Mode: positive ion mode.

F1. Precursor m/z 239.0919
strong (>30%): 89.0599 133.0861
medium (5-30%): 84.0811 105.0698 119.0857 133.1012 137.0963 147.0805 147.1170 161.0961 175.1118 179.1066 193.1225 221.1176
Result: Ion formula probably C12H15O5+. The call may need more than this one scan. Confidence 0.60. tR 0.8 min.
Annotated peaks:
- 89.0599: C4H9O2+
- 105.0698: C8H9+
- 119.0857: C9H11+
- 137.0963: C9H13O+
- 147.0805: C10H11O+ (C2H4O4 lost)
- 161.0961: C11H13O+ (CH2O4 lost)

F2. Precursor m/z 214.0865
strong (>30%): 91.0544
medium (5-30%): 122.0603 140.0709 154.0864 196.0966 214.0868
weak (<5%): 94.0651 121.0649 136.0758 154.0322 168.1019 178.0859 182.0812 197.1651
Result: Ion formula probably C13H12NO2+. Confidence 0.87. tR 2.6 min.
Annotated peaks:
- 91.0544: C7H7+
- 122.0603: C7H8NO+ (C6H4O lost)
- 214.0868: precursor

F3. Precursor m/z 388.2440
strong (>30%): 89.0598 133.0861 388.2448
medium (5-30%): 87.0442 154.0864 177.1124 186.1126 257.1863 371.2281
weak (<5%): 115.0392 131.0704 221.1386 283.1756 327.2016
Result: Low-mass fragments fit 154.0864 C8H12NO2+, 89.0598 C4H9O2+, 87.0442 C4H7O2+. Often a marker: 89.0598 (polyethylene glycol unit); isomers are possible. tR 3.0 min.

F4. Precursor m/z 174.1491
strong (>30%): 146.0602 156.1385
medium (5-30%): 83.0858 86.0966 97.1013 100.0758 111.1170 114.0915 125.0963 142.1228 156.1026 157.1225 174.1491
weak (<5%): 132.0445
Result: Ion C9H20NO2+, likely [M+H]+ of C9H19NO2; structure open. Confidence 0.84. tR 4.0 min.
Annotated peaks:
- 83.0858: C6H11+ (C3H9NO2 lost)
- 86.0966: C5H12N+ (C4H8O2 lost)
- 97.1013: C7H13+ (C2H7NO2 lost)
- 100.0758: C5H10NO+ (C4H10O lost)
- 111.1170: C8H15+ (CH5NO2 lost)
- 114.0915: C6H12NO+ (C3H8O lost)
- 125.0963: C8H13O+ (CH7NO lost)
- 142.1228: C8H16NO+ (CH4O lost)
- 156.1385: C9H18NO+ (H2O lost)
- 157.1225: C9H17O2+ (NH3 lost)
- 174.1491: precursor

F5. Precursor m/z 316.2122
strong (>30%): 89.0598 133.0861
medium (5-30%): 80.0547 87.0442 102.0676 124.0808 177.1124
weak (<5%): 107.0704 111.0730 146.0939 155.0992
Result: Ion formula probably C16H30NO5+. Confidence 0.58. tR 4.7 min.
Annotated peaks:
- 87.0442: C4H7O2+
- 89.0598: C4H9O2+
- 177.1124: C8H17O4+

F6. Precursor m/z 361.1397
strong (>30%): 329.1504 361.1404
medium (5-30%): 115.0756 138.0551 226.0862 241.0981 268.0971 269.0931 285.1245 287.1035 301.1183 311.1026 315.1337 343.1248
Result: Ion C18H21N2O6+, likely [M+H]+ of C18H20N2O6; structure open. Confidence 0.84. tR 5.0 min.
Annotated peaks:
- 115.0756: C6H11O2+
- 138.0551: C7H8NO2+
- 226.0862: C14H12NO2+
- 241.0981: C14H13N2O2+
- 268.0971: C16H14NO3+ (C2H7NO3 lost)
- 269.0931: C15H13N2O3+ (C3H8O3 lost)
- 285.1245: C16H17N2O3+ (C2H4O3 lost)
- 287.1035: C15H15N2O4+ (C3H6O2 lost)
- 301.1183: C16H17N2O4+ (C2H4O2 lost)
- 311.1026: C17H15N2O4+ (CH6O2 lost)
- 315.1337: C17H19N2O4+ (CH2O2 lost)
- 361.1404: precursor

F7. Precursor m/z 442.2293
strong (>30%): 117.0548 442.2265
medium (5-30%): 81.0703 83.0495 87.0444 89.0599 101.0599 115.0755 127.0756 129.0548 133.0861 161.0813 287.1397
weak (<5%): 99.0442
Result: Candidate ion formulas, none certain: C18H36NO11+ (92% of fragment height). Assuming C18H36NO11+: main product ions: 161.0813 C7H13O4+, 129.0548 C6H9O3+, 127.0756 C7H11O2+, 117.0548 C5H9O3+, 115.0755 C6H11O2+, 101.0599 C5H9O2+, 99.0442 C5H7O2+, 89.0599 C4H9O2+, 87.0444 C4H7O2+, 83.0495 C5H7O+, 81.0703 C6H9+. tR 5.5 min.

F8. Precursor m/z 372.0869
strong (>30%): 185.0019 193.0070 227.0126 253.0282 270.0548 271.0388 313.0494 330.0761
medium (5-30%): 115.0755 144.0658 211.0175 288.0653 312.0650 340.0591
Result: Candidate ion formulas, none certain: C14H18N3O7S+ (100% of fragment height). The first would be C14H17N3O7S as [M+H]+. Assuming C14H18N3O7S+: fragments: 340.0591 C13H14N3O6S+, 330.0761 C12H16N3O6S+, 313.0494 C12H13N2O6S+, 312.0650 C12H14N3O5S+, 288.0653 C10H14N3O5S+, 271.0388 C10H11N2O5S+, 270.0548 C10H12N3O4S+, 253.0282 C10H9N2O4S+, 227.0126 C8H7N2O4S+, 211.0175 C8H7N2O3S+, 193.0070 C8H5N2O2S+, 185.0019 C6H5N2O3S+, 144.0658 C6H10NO3+, 115.0755 C6H11O2+. Neutral losses: C2H2O to 330.0761, C2H4O2 to 312.0650. tR 5.6 min.

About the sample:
Source given for the study: environmental samples
Acquired on: Q Exactive
Preparation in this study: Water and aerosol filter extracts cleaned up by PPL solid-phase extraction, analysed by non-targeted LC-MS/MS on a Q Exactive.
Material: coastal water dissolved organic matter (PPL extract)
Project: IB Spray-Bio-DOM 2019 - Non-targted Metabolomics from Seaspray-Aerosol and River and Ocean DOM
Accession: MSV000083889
